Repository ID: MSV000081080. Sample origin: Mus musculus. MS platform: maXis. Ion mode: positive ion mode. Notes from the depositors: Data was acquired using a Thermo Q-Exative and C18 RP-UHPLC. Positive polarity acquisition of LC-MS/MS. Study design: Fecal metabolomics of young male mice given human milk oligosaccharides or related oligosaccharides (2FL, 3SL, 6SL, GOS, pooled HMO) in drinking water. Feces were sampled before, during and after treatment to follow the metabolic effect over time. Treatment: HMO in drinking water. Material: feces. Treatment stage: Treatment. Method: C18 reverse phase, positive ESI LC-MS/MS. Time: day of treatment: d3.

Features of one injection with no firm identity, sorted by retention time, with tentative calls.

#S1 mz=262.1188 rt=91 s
(103.0531, 20) [C8H7+]
(115.0571, 27)
(118.0639, 24) [C8H8N+]
(120.0806, 89) [C8H10N+]
(130.0646, 23) [C9H8N+]
(142.0644, 27) [C10H8N+]
(143.0689, 19)
(146.0590, 70) [C9H8NO+]
(159.0929, 31)
(170.0602, 100) [C11H8NO+]
(188.0710, 66) [C11H10NO2+]
(220.1360, 20)
(234.9527, 32)
(244.9370, 23)
Annotation: Likely formula C13H15N3O3 ([M+H]+, ion C13H16N3O3+). Likely class: Carboxylic acids and derivatives.
Chance of each structure for C13H15N3O3 [M+H]+: 49% Glycyl-tryptophan, NCC(=O)NC(Cc1c[nH]c2ccccc12)C(=O)O; 51% other

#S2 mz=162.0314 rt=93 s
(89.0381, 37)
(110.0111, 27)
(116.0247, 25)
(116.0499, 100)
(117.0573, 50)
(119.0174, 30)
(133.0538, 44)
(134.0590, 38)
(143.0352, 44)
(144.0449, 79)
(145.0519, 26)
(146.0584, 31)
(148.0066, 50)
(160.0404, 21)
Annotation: Neutral losses: CH2O2 to 116.0247. Small ions: 89.0381 C7H5+.

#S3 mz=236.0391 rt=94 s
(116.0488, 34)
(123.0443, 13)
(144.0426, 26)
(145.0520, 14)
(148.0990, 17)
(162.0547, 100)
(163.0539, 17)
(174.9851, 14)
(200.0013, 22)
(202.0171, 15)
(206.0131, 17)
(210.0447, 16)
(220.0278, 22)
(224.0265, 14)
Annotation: Small ions: 123.0443 C7H7O2+.

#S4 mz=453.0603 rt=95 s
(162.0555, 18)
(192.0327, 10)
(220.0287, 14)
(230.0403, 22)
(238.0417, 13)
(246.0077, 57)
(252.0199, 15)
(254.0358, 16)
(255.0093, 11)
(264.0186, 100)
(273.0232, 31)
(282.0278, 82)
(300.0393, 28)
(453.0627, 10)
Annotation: Formula candidates: C18H17N2O10S+ 0.40.

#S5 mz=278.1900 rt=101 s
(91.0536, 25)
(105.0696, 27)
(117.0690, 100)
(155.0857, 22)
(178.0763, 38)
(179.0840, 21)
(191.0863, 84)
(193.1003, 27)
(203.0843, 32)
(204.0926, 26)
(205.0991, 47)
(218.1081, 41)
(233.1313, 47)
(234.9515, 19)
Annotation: Composition C20H24N+; not identified further.

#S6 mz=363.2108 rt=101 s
(84.0796, 11) [C5H10N+]
(88.0390, 10) [C3H6NO2+]
(116.0701, 9) [C5H10NO2+]
(126.0539, 11) [C6H8NO2+]
(130.0659, 8)
(150.0921, 19)
(168.1025, 13) [C9H14NO2+]
(182.1186, 17)
(186.1125, 39) [C9H16NO3+]
(200.1281, 100) [C10H18NO3+]
(307.1683, 12)
(309.1793, 16) [C16H25N2O4+]
(310.1883, 8)
(326.1755, 9)
Annotation: Best ion formula, uncertain: C16H31N2O7+. A better scan would help confirm this.

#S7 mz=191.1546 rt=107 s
(116.0501, 4)
(133.0511, 3)
(133.9989, 3)
(134.0580, 4)
(134.0818, 3)
(144.0408, 3)
(146.0986, 4)
(149.1076, 34) [C9H13N2+]
(150.1144, 11) [C9H14N2+•]
(161.1057, 3)
(162.0575, 3)
(163.1242, 5)
(176.1271, 4)
(191.1549, 100) [C12H19N2+ (precursor)]
Annotation: Likely formula C12H18N2 ([M+H]+, ion C12H19N2+).

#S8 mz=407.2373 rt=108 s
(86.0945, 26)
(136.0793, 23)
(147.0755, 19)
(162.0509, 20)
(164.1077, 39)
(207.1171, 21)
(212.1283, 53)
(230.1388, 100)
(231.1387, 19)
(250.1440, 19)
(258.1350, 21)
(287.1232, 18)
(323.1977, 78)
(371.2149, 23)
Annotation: Neutral losses: 2 H2O to 371.2149. Small ions: 147.0755 C5H11N2O3+.

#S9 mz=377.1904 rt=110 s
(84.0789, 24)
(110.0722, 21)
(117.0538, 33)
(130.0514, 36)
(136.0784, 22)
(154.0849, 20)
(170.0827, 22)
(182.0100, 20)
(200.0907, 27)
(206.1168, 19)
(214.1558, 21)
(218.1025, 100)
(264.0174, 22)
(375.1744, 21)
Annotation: Small ions: 117.0538 C5H9O3+.

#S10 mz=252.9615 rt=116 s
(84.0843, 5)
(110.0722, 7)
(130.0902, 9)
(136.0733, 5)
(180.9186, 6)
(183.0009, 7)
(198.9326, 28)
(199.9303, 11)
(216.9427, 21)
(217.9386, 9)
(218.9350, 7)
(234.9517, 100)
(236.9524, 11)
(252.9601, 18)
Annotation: Reads as inorganic or metal-containing ion. A better scan would help confirm this.

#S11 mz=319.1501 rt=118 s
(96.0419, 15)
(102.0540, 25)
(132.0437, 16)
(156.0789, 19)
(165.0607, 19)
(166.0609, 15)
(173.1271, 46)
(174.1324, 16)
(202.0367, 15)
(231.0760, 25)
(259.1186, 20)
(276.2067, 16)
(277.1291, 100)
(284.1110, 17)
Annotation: Best ion formula, uncertain: C14H19N6O3+. A better scan would help confirm this.

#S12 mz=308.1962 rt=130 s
(102.0565, 20)
(110.0698, 17)
(130.0649, 20) [C9H8N+]
(136.1004, 21)
(137.1065, 33) [C8H13N2+]
(170.0964, 60)
(220.1815, 43)
(221.1642, 77) [C13H21N2O+]
(262.1884, 18)
(264.2080, 87) [C15H26N3O+]
(266.1854, 38) [C14H24N3O2+]
(267.1886, 25)
(292.1542, 19)
(308.1969, 100) [C16H26N3O3+ (precursor)]
Annotation: Likely formula C16H25N3O3 ([M+H]+, ion C16H26N3O3+). A better scan would help confirm this.

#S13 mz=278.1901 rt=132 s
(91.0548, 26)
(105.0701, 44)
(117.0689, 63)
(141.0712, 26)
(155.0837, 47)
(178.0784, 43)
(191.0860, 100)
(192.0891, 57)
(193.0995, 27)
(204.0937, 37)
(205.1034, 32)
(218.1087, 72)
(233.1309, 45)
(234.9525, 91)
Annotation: Composition C20H24N+; not identified further. Some main peaks are unassigned, so the spectrum may be mixed.

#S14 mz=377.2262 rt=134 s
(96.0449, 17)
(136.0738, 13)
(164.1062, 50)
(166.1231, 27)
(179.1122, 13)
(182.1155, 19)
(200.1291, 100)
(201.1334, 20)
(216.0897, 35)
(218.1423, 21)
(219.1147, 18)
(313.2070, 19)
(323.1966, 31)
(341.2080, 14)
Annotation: Best ion formula, uncertain: C17H33N2O7+. A better scan would help confirm this.

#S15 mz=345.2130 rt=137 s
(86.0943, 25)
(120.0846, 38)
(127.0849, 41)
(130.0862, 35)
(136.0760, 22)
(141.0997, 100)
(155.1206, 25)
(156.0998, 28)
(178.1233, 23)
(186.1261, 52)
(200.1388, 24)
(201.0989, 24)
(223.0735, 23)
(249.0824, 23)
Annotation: Composition C15H29N4O5+; not identified further. A better scan would help confirm this.

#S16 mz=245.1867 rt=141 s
(84.0803, 11) [C5H10N+]
(86.0956, 100) [C5H12N+]
(100.0794, 14)
(107.0460, 16)
(108.0427, 11)
(110.0734, 10)
(118.0650, 10) [C8H8N+]
(130.0664, 12)
(132.1021, 11) [C6H14NO2+]
(165.0812, 11)
(175.1190, 16)
(193.1115, 11)
(230.9272, 10)
(234.9413, 15)
Annotation: Best ion formula, uncertain: C12H25N2O3+. Likely class: Carboxylic acids and derivatives.

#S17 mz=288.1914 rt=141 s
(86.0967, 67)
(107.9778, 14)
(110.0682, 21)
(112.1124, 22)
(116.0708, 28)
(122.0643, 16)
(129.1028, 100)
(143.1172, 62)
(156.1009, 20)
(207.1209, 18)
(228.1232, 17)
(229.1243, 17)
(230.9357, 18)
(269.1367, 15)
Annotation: Best ion formula, uncertain: C13H26N3O4+.

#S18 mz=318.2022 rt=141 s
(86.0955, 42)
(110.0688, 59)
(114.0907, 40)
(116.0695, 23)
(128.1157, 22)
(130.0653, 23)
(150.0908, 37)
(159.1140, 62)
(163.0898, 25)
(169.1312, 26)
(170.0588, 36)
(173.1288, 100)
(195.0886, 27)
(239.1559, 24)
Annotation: Best ion formula, uncertain: C14H28N3O5+. A better scan would help confirm this.

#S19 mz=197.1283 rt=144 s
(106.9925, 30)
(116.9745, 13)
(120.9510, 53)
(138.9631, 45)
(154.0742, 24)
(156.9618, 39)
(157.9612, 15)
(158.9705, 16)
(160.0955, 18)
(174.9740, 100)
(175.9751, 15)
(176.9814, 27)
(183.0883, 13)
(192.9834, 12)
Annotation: Best ion formula, uncertain: C10H17N2O2+. Some main peaks are unassigned, so the spectrum may be mixed.

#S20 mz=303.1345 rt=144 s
(110.0703, 8)
(130.0664, 7)
(156.0772, 7)
(157.1320, 6)
(175.0901, 6)
(195.0922, 100) [C13H11N2+]
(196.0940, 13)
(206.0831, 8)
(207.0908, 13) [C14H11N2+]
(225.1012, 16) [C14H13N2O+]
(231.1689, 6)
(267.1156, 6)
(285.1237, 27) [C16H17N2O3+]
(286.1241, 8)
Annotation: [M+H]+ of C16H18N2O4; best candidate, uncertain: Aspergillspin B, OCC(O)C(O)CC(O)c1nccc2c1[nH]c1ccccc12. Likely class: Harmala alkaloids.
Chance of each structure for C16H18N2O4 [M+H]+: 58% Aspergillspin B, OCC(O)C(O)CC(O)c1nccc2c1[nH]c1ccccc12; 42% other

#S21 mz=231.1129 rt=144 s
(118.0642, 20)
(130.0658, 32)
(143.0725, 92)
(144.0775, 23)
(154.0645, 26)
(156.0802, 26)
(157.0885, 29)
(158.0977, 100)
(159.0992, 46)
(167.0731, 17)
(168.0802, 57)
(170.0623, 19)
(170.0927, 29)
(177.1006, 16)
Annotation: Likely formula C13H14N2O2 ([M+H]+, ion C13H15N2O2+).

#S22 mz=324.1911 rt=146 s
(110.0692, 23)
(121.0747, 63)
(136.0765, 22)
(147.0911, 100) [C9H11N2+]
(149.0709, 37) [C8H9N2O+]
(149.1090, 16)
(156.0779, 14)
(165.1016, 48) [C9H13N2O+]
(167.0834, 25)
(174.0915, 13) [C11H12NO+]
(211.1075, 19) [C10H15N2O3+]
(234.1577, 20)
(280.1666, 17)
(324.1933, 36) [C16H26N3O4+ (precursor)]
Annotation: Likely formula C16H25N3O4 ([M+H]+, ion C16H26N3O4+). A better scan would help confirm this.

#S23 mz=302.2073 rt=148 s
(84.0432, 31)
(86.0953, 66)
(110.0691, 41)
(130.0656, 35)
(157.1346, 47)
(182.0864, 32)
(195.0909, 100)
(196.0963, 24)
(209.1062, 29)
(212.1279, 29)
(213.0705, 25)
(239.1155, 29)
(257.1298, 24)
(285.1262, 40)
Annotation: Small ions: 86.0953 C5H12N+. Possible markers: 86.0953 (leucine or isoleucine immonium).

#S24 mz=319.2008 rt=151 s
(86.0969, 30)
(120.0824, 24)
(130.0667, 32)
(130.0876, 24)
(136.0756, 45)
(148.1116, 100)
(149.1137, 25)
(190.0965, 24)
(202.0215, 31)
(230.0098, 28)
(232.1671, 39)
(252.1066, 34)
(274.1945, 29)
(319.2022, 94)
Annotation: Best ion formula, uncertain: C18H27N2O3+. A better scan would help confirm this. Some main peaks are unassigned, so the spectrum may be mixed.

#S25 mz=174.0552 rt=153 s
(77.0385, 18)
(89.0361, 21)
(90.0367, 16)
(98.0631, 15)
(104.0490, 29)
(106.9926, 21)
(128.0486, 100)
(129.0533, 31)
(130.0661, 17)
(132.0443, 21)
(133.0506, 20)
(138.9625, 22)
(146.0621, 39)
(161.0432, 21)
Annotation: Likely formula C10H7NO2 ([M+H]+, ion C10H8NO2+).

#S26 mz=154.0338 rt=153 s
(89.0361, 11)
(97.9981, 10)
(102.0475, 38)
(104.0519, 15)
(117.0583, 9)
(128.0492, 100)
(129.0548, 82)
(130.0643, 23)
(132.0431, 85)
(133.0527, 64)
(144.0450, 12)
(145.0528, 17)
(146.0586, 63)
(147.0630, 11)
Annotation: No annotation.

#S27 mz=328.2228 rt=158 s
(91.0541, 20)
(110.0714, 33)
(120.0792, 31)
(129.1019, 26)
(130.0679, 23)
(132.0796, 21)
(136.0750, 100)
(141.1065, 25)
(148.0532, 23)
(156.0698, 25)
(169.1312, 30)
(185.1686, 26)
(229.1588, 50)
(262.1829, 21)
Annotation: Best ion formula, uncertain: C16H30N3O4+. Some main peaks are unassigned, so the spectrum may be mixed.

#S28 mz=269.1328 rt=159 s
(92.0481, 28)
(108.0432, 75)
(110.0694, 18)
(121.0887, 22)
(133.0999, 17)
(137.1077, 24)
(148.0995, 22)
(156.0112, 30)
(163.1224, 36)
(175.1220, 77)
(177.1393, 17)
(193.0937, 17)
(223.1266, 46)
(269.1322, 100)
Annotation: Formula candidates: C13H21N2O2S+ 0.65. The first would be C13H20N2O2S as [M+H]+. If C13H21N2O2S+: assigned ions: 223.1266 C12H19N2S+, 177.1393 C11H17N2+, 175.1220 C11H15N2+, 163.1224 C10H15N2+, 156.0112 C6H6NO2S+, 137.1077 C8H13N2+, 133.0999 C10H13+, 108.0432 C6H6NO+. Neutral losses: CH2O2 to 223.1266.

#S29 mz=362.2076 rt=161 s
(148.1104, 19)
(173.1092, 26)
(175.1228, 23) [C11H15N2+]
(186.1169, 29)
(189.1013, 21) [C11H13N2O+]
(239.1577, 21)
(241.1705, 23) [C16H21N2+]
(256.1819, 25) [C18H24O+•]
(257.1680, 27)
(275.1760, 38) [C16H23N2O2+]
(300.2067, 40) [C18H26N3O+]
(344.1970, 94) [C19H26N3O3+]
(360.1893, 20)
(362.2064, 100) [C19H28N3O4+ (precursor)]
Annotation: Likely formula C19H27N3O4 ([M+H]+, ion C19H28N3O4+). A better scan would help confirm this.
